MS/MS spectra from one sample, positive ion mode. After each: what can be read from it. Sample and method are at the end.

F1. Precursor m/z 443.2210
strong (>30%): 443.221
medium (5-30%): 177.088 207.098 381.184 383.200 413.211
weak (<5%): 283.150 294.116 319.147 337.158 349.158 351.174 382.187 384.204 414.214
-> Tentatively COCOCN(COC)c1nc(N(COC)COC)nc(N(COC)COC)n1 or a related isomer (C16H32N6O7, [M+Na]+). Estimated probability 0.51. tR 4.5 min.
Candidates for C16H32N6O7 [M+Na]+, with the chance of each: COCOCN(COC)c1nc(N(COC)COC)nc(N(COC)COC)n1 0.27 | COCN(COC)c1nc(N(COC)COC)nc(N(COC)COCCO)n1 (in silico) 0.12 | something else 0.61
Assigned peaks: 294.116 C10H17N5NaO4+ (loss of C6H15NO3) | 337.158 C12H22N6NaO4+ (loss of C4H10O3) | 351.174 C13H24N6NaO4+ (loss of C3H8O3) | 381.184 C14H26N6NaO5+ (loss of C2H6O2) | 383.200 C14H28N6NaO5+ (loss of C2H4O2) | 413.211 C15H30N6NaO6+ (loss of CH2O) | 443.221 precursor

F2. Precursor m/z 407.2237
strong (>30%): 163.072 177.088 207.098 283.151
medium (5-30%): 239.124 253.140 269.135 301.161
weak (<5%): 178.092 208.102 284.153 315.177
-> C15H31N6O7+; most likely C15H30N6O7 as [M+H]+. No structure assigned. Estimated probability 0.75. tR 4.5 min.
Candidates for C15H30N6O7 [M+H]+, with the chance of each: COCOCN(COC)c1nc(N(CO)COC)nc(N(COC)COC)n1 0.49 | something else 0.51
Assigned peaks: 163.072 C6H7N6+ | 177.088 C7H9N6+ | 207.098 C8H11N6O+ | 301.161 C11H21N6O4+ (loss of C4H10O3)

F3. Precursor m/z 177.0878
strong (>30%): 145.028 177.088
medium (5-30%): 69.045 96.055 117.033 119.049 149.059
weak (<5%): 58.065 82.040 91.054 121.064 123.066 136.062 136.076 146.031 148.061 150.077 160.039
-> Ion formula probably C7H9N6+. tR 4.5 min.

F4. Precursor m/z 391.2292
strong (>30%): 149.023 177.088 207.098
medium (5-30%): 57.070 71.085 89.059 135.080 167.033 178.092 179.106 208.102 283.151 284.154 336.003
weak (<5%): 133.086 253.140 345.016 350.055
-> Likely Hexa(methoxymethyl)melamine, COCN(COC)c1nc(N(COC)COC)nc(N(COC)COC)n1 (C15H30N6O6, [M+H]+). Estimated probability 0.75. tR 4.5 min.
Candidates for C15H30N6O6 [M+H]+, with the chance of each: Hexa(methoxymethyl)melamine, COCN(COC)c1nc(N(COC)COC)nc(N(COC)COC)n1 0.75 | something else 0.25
Assigned peaks: 57.070 C4H9+ | 71.085 C5H11+ | 89.059 C4H9O2+ | 133.086 C6H13O3+ | 135.080 C9H11O+ | 149.023 C8H5O3+ | 167.033 C8H7O4+ | 177.088 C7H9N6+ | 179.106 C11H15O2+ | 207.098 C8H11N6O+ (loss of C7H20O5)

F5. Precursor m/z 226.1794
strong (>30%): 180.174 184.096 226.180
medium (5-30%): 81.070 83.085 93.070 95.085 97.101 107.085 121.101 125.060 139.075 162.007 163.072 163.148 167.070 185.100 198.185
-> The ion is C13H24NO2+. Estimated probability 1.00. tR 4.6 min.
Assigned peaks: 81.070 C6H9+ (loss of C7H15NO2) | 83.085 C6H11+ (loss of C7H13NO2) | 93.070 C7H9+ (loss of C6H15NO2) | 95.085 C7H11+ (loss of C6H13NO2) | 97.101 C7H13+ (loss of C6H11NO2) | 107.085 C8H11+ (loss of C5H13NO2) | 121.101 C9H13+ (loss of C4H11NO2) | 125.060 C7H9O2+ (loss of C6H15N) | 139.075 C8H11O2+ (loss of C5H13N) | 163.148 C12H19+ (loss of CH5NO2) | 180.174 C12H22N+ (loss of CH2O2) | 198.185 C12H24NO+ (loss of CO) | 226.180 precursor

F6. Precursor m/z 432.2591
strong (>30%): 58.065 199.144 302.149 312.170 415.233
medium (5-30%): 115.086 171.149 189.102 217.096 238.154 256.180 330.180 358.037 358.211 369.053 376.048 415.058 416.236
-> Tentatively Tentoxin, CC(C)CC1NC(=O)C(C)N(C)C(=O)CNC(=O)C(=Cc2ccccc2)N(C)C1=O or a related isomer (C22H30N4O4, [M+NH4]+). Estimated probability 0.66. tR 4.6 min.
Candidates for C22H30N4O4 [M+NH4]+, with the chance of each: Tentoxin, CC(C)CC1NC(=O)C(C)N(C)C(=O)CNC(=O)C(=Cc2ccccc2)N(C)C1=O 0.66 | something else 0.34
Assigned peaks: 58.065 C3H8N+ | 115.086 C5H11N2O+ | 171.149 C9H19N2O+ | 189.102 C11H13N2O+ | 199.144 C10H19N2O2+ | 217.096 C12H13N2O2+ | 238.154 C12H20N3O2+ (loss of C10H14N2O2) | 256.180 C16H22N3+ (loss of C6H12N2O4) | 302.149 C16H20N3O3+ (loss of C6H14N2O) | 312.170 C18H22N3O2+ (loss of C4H12N2O2) | 330.180 C18H24N3O3+ (loss of C4H10N2O) | 358.211 C20H28N3O3+ (loss of C2H6N2O) | 415.233 C22H31N4O4+ (loss of NH3)

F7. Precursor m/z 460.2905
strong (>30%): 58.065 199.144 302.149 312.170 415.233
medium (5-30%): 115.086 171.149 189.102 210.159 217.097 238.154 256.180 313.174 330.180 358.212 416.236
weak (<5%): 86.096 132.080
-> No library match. Ranked ion formulas (unconfirmed): C24H38N5O4+ (93% of fragment height). Mass differences fit C2H7N to 415.233. Low-mass fragments fit 171.149 C9H19N2O+, 115.086 C5H11N2O+, 58.065 C3H8N+. tR 4.6 min.

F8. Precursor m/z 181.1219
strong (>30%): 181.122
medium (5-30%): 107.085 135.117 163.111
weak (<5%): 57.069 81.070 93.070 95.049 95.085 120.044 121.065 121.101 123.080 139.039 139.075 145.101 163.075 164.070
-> Likely Dihydroactinidiolide, CC1(C)CCCC2(C)OC(=O)C=C12 (C11H16O2, [M+H]+). Estimated probability 0.81. tR 4.6 min.
Candidates for C11H16O2 [M+H]+, with the chance of each: Dihydroactinidiolide, CC1(C)CCCC2(C)OC(=O)C=C12 0.81 | something else 0.19
Assigned peaks: 57.069 C4H9+ (loss of C7H8O2) | 81.070 C6H9+ (loss of C5H8O2) | 93.070 C7H9+ (loss of C4H8O2) | 95.049 C6H7O+ (loss of C5H10O) | 95.085 C7H11+ (loss of C4H6O2) | 107.085 C8H11+ (loss of C3H6O2) | 121.065 C8H9O+ (loss of C3H8O) | 121.101 C9H13+ (loss of C2H4O2) | 123.080 C8H11O+ (loss of C3H6O) | 135.117 C10H15+ (loss of CH2O2) | 139.075 C8H11O2+ (loss of C3H6) | 145.101 C11H13+ (loss of 2 H2O) | 163.111 C11H15O+ (loss of H2O) | 181.122 precursor

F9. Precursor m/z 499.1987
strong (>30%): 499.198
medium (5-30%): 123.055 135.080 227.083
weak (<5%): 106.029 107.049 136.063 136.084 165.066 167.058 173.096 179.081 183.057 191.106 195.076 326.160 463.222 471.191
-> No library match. No confident formula. Mass differences fit HCl to 463.222. Low-mass fragments fit 135.080 C9H11O+, 123.055 C6H7N2O+, 107.049 C7H7O+. tR 4.6 min.

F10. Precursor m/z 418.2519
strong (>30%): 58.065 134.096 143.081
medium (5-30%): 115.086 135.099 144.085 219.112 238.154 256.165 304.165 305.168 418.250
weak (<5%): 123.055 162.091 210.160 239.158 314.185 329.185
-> C22H33N4O4+; most likely C22H32N4O4 as [M+H]+. No structure assigned. The selected precursor is its M+1 isotope peak. Estimated probability 0.75. tR 4.6 min.

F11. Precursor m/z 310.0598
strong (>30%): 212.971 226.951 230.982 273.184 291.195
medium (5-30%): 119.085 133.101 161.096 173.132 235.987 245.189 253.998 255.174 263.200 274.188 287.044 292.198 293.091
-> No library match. No confident formula. Mass differences fit C4H8 to 253.998. Low-mass fragments fit 133.101 C10H13+, 119.085 C9H11+. tR 4.6 min.

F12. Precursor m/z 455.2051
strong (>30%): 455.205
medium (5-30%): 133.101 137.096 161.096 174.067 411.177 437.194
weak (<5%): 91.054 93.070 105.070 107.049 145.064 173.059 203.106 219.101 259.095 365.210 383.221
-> C26H31O7+; most likely C26H30O7 as [M+H]+. No structure assigned. Estimated probability 0.89. tR 4.6 min.
Assigned peaks: 91.054 C7H7+ | 93.070 C7H9+ | 105.070 C8H9+ | 107.049 C7H7O+ | 133.101 C10H13+ | 137.096 C9H13O+ | 145.064 C10H9O+ | 161.096 C11H13O+ | 173.059 C11H9O2+ | 174.067 C11H10O2+• | 203.106 C13H15O2+ | 219.101 C13H15O3+ | 259.095 C15H15O4+ (loss of C11H16O3) | 365.210 C24H29O3+ (loss of C2H2O4) | 383.221 C24H31O4+ (loss of C2O3) | 437.194 C26H29O6+ (loss of H2O) | 455.205 precursor

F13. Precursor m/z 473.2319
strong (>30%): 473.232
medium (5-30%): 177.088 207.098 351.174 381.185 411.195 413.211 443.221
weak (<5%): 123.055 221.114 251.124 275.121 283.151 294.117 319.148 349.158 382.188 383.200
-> Ion formula probably C17H34N6NaO8+. Estimated probability 0.67. tR 4.6 min.
Assigned peaks: 123.055 C6H7N2O+ | 275.121 C9H20N2NaO6+ (loss of C8H14N4O2) | 349.158 C12H26N2NaO8+ (loss of C5H8N4) | 381.185 C14H26N6NaO5+ (loss of C3H8O3) | 383.200 C14H28N6NaO5+ (loss of C3H6O3) | 411.195 C15H28N6NaO6+ (loss of C2H6O2) | 413.211 C15H30N6NaO6+ (loss of C2H4O2) | 443.221 C16H32N6NaO7+ (loss of CH2O) | 473.232 precursor

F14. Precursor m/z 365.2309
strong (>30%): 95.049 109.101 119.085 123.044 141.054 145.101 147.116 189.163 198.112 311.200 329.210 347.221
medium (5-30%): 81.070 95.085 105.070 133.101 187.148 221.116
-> C21H33O5+; most likely C21H32O5 as [M+H]+. No structure assigned. Likely class: Prenol lipids. Estimated probability 0.77. tR 4.7 min.
Assigned peaks: 81.070 C6H9+ | 95.049 C6H7O+ | 95.085 C7H11+ | 105.070 C8H9+ | 109.101 C8H13+ | 119.085 C9H11+ | 123.044 C7H7O2+ | 133.101 C10H13+ | 141.054 C7H9O3+ | 145.101 C11H13+ | 147.116 C11H15+ | 187.148 C14H19+ (loss of C7H14O5) | 189.163 C14H21+ (loss of C7H12O5) | 221.116 C13H17O3+ (loss of C8H16O2) | 311.200 C21H27O2+ (loss of 3 H2O) | 329.210 C21H29O3+ (loss of 2 H2O) | 347.221 C21H31O4+ (loss of H2O)

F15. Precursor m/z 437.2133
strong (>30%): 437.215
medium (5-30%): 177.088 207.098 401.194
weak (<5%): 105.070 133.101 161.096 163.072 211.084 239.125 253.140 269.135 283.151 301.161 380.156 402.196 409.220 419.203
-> Ion formula probably C21H34NaO8+. Estimated probability 0.51. tR 4.7 min.
Assigned peaks: 105.070 C8H9+ | 133.101 C10H13+ | 161.096 C11H13O+ | 163.072 C8H12NaO2+ | 177.088 C9H14NaO2+ | 207.098 C10H16NaO3+ | 239.125 C11H20NaO4+ (loss of C10H14O4) | 253.140 C12H22NaO4+ (loss of C9H12O4) | 269.135 C12H22NaO5+ (loss of C9H12O3) | 283.151 C13H24NaO5+ (loss of C8H10O3) | 301.161 C13H26NaO6+ (loss of C8H8O2) | 419.203 C21H32NaO7+ (loss of H2O) | 437.215 precursor

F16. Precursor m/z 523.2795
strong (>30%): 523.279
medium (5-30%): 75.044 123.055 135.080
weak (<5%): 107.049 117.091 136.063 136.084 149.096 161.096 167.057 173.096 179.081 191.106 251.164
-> C30H39N2O6+; most likely C30H39N2O6 as [M]+. No structure assigned. Likely class: Benzene and substituted derivatives. Estimated probability 0.76. tR 4.7 min.
Assigned peaks: 75.044 C3H7O2+ | 107.049 C7H7O+ | 117.091 C6H13O2+ | 123.055 C6H7N2O+ | 135.080 C9H11O+ | 136.063 C7H8N2O+• | 149.096 C10H13O+ | 161.096 C11H13O+ | 173.096 C12H13O+ | 179.081 C9H11N2O2+ | 191.106 C12H15O2+ | 251.164 C15H23O3+ | 523.279 precursor

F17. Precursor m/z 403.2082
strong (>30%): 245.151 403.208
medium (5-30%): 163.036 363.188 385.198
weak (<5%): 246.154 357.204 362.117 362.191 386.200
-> C21H32NaO6+; most likely C21H32O6 as [M+Na]+. No structure assigned. Estimated probability 0.70. tR 4.7 min.
Assigned peaks: 163.036 C7H8NaO3+ | 245.151 C14H22NaO2+ (loss of C7H10O4) | 385.198 C21H30NaO5+ (loss of H2O) | 403.208 precursor

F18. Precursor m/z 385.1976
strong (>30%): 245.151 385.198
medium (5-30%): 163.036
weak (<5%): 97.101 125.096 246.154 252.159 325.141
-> C21H30NaO5+; most likely C21H30O5 as [M+Na]+. No structure assigned. Estimated probability 0.71. tR 4.7 min.
Candidates for C21H30O5 [M+Na]+, with the chance of each: Talarolutin A, CC1CC(=O)C2=C(O1)OC1(C)CCC3C(C)(C)C(O)CC(=O)C3(C)C1C2 0.06 | CC1CC(=O)C2=C(O1)OC1(C)CCC3(O)C(C)(C)CCC(=O)C3(C)C1C2 0.04 | something else 0.90
Assigned peaks: 163.036 C7H8NaO3+ | 245.151 C14H22NaO2+ (loss of C7H8O3) | 325.141 C18H22NaO4+ (loss of C3H8O) | 385.198 precursor

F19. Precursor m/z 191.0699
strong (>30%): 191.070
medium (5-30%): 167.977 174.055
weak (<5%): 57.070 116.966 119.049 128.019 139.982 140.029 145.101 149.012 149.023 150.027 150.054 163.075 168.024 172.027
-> The ion is C11H11O3+. A better scan would help confirm this. tR 4.8 min.

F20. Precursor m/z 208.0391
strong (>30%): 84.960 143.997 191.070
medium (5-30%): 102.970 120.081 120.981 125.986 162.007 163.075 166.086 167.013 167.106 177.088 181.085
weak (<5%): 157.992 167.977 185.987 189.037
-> Reads as calcium adduct ion (CaC7H10N3O2+). Estimated probability 0.63. tR 4.8 min.

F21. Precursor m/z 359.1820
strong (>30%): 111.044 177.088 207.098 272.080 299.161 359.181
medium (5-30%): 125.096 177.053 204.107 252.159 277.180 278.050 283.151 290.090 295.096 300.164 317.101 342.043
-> C19H28NaO5+; most likely C19H28O5 as [M+Na]+. No structure assigned. Estimated probability 0.82. tR 4.8 min.
Assigned peaks: 111.044 C6H7O2+ | 125.096 C8H13O+ | 177.053 C10H9O3+ (loss of C9H19NaO2) | 177.088 C9H14NaO2+ (loss of C10H14O3) | 207.098 C10H16NaO3+ (loss of C9H12O2) | 277.180 C17H25O3+ (loss of C2H3NaO2) | 283.151 C13H24NaO5+ (loss of C6H4) | 299.161 C17H24NaO3+ (loss of C2H4O2) | 359.181 precursor

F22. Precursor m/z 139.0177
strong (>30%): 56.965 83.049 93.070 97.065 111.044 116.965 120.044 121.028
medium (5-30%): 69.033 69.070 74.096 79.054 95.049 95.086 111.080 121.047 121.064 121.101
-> Reads as calcium adduct ion (CaC4H7N2O+). A better scan would help confirm this. Estimated probability 0.77. tR 4.8 min.

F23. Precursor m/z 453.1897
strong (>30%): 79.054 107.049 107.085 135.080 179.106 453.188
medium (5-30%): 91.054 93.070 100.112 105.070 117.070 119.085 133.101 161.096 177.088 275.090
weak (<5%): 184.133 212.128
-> Ion formula probably C26H29O7+. Estimated probability 0.80. tR 4.8 min.
Assigned peaks: 79.054 C6H7+ | 91.054 C7H7+ | 93.070 C7H9+ | 105.070 C8H9+ | 107.049 C7H7O+ | 107.085 C8H11+ | 117.070 C9H9+ | 119.085 C9H11+ | 133.101 C10H13+ | 135.080 C9H11O+ | 161.096 C11H13O+ | 179.106 C11H15O2+ | 275.090 C15H15O5+ (loss of C11H14O2) | 453.188 precursor

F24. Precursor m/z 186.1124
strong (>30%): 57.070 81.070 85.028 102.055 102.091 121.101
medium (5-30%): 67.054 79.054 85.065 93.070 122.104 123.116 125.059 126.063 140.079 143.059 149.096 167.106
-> C9H16NO3+; most likely C9H15NO3 as [M+H]+. No structure assigned. Estimated probability 0.82. tR 4.8 min.
Candidates for C9H15NO3 [M+H]+, with the chance of each: CC(=O)CC(=O)NC(=O)CC(C)C (in silico) 0.07 | 2-methyl-N-(3-oxobutanoyl)butanamide, CCC(C)C(=O)NC(=O)CC(C)=O 0.06 | N-(3-oxobutanoyl)pentanamide, CCCCC(=O)NC(=O)CC(C)=O 0.04 | something else 0.83
Assigned peaks: 57.070 C4H9+ (loss of C5H7NO3) | 67.054 C5H7+ (loss of C4H9NO3) | 79.054 C6H7+ (loss of C3H9NO3) | 81.070 C6H9+ (loss of C3H7NO3) | 85.028 C4H5O2+ (loss of C5H11NO) | 85.065 C5H9O+ (loss of C4H7NO2) | 93.070 C7H9+ (loss of C2H7NO3) | 102.055 C4H8NO2+ (loss of C5H8O) | 102.091 C5H12NO+ (loss of C4H4O2) | 125.059 C7H9O2+ (loss of C2H7NO)

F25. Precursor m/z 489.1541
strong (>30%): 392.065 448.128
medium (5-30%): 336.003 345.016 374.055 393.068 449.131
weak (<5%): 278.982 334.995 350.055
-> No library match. No confident formula. tR 4.8 min.

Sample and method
Mass spectrometer: Q Exactive
Run type: medium control
Extract: ethyl acetate
Material: fungal culture extract
Method: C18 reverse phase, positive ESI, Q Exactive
Time: 3 weeks
Title: Chemical and Genetic Fungal Diversity
